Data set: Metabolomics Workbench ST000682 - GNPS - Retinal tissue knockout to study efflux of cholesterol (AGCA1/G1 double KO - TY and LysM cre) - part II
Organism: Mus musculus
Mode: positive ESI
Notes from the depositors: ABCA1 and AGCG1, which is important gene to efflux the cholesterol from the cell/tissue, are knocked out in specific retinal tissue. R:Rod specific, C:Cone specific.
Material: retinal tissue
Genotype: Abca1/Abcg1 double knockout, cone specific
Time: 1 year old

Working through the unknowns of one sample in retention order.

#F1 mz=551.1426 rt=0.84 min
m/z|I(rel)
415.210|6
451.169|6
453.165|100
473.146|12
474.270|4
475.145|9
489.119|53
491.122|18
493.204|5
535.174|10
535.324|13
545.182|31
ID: Losses from the precursor: C2H4O2 to 491.122, H3PO4 to 453.165.

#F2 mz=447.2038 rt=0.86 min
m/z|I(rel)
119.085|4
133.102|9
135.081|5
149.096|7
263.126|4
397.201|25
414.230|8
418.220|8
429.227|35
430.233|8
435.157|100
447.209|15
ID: Small ions: 149.096 C10H13O+, 133.102 C10H13+.

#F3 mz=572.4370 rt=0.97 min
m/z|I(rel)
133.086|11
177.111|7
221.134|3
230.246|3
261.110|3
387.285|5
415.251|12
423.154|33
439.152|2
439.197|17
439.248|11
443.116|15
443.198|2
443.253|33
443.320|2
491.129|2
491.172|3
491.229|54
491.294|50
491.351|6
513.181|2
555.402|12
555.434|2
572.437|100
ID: Best ion formula, uncertain: C28H62NO10+. This spectrum alone may not be enough to confirm it. Some main peaks are unassigned, so the spectrum may be mixed.

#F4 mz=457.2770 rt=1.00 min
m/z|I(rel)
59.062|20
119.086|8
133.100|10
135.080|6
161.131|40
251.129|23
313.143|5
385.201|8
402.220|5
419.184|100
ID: Small ions: 133.100 C10H13+, 119.086 C9H11+.

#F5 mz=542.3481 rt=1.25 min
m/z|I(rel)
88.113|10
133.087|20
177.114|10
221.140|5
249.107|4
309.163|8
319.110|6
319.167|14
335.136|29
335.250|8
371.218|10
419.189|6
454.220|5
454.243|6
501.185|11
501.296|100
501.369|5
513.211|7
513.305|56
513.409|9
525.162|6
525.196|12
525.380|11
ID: Small ions: 133.087 C6H13O3+, 88.113 C5H14N+. Commonly read as 133.087 (polyethylene glycol unit), though other structures fit.

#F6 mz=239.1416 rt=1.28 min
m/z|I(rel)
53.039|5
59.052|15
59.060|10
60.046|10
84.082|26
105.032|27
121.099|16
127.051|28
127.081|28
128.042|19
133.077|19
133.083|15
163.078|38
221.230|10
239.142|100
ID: Small ions: 59.060 C2H7N2+, 53.039 C4H5+.

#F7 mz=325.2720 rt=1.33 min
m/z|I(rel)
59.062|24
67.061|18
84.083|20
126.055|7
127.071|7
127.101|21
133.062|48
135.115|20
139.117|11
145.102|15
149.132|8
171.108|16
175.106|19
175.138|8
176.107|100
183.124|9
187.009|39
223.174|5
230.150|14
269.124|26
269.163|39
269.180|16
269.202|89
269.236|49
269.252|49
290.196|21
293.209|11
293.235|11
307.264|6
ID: Small ions: 149.132 C11H17+.

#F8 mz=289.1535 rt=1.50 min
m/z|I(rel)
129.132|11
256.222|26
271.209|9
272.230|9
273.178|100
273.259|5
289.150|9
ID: Best ion formula, uncertain: C16H21N2O3+. This scan alone may not settle the call. Some main peaks are unassigned, so the spectrum may be mixed.

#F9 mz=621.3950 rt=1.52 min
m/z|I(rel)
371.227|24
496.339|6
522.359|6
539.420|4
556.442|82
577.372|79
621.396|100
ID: Best ion formula, uncertain: C30H62KO10+. Another ion of the same compound would help confirm this.
Annotated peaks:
- m/z 621.396 precursor
- m/z 577.372 C28H58KO9+ loss of C2H4O
- m/z 371.227 C16H35O9+

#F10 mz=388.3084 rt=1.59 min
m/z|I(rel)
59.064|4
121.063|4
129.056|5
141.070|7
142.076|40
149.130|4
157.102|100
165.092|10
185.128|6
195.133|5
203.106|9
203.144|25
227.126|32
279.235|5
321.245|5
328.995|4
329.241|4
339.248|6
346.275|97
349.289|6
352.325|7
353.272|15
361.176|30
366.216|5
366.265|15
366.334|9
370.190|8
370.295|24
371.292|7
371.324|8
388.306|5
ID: Losses from the precursor: H2O + NH3 to 353.272. Small ions: 165.092 C10H13O2+, 157.102 C12H13+, 141.070 C11H9+.

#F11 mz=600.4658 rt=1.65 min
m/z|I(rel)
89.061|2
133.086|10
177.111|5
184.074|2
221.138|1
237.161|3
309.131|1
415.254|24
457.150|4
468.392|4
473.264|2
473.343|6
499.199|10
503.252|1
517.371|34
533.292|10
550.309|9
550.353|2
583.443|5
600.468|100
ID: Composition C30H66NO10+; not identified further.

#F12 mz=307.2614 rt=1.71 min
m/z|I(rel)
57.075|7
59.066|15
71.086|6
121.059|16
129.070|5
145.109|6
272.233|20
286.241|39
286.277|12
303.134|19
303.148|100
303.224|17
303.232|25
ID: Small ions: 71.086 C5H11+.

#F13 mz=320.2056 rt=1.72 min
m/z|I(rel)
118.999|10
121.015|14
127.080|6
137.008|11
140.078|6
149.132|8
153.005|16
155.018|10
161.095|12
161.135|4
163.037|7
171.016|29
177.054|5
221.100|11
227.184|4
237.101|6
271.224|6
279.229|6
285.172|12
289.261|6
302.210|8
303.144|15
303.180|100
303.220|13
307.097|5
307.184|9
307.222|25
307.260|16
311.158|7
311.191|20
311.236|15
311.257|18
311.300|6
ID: Losses from the precursor: NH3 to 303.180. Small ions: 149.132 C11H17+. Tentative formulas, best first: C15H30NO6+ (score 0.40, explains 32%).

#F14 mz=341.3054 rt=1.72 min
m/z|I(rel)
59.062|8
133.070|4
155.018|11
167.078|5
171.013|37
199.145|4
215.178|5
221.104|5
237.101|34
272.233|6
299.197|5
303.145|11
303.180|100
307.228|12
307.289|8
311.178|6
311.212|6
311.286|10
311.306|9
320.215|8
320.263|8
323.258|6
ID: Best ion formula, uncertain: C21H41O3+. May be an in-source fragment. Some main peaks are unassigned, so the spectrum may be mixed.

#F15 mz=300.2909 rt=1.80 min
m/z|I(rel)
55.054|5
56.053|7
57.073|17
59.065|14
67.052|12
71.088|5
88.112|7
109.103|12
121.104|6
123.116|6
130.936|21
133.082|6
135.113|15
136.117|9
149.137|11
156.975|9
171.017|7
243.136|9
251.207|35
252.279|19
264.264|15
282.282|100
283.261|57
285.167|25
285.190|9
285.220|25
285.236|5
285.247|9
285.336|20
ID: Best ion formula, uncertain: C18H38NO2+.

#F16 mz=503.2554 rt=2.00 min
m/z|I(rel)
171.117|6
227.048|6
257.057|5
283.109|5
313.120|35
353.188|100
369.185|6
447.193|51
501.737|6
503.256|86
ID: Losses from the precursor: C4H8 to 447.193. Small ions: 171.117 C13H15+. Tentative formulas, best first: C28H40O6P+ (score 0.46, explains 89%).
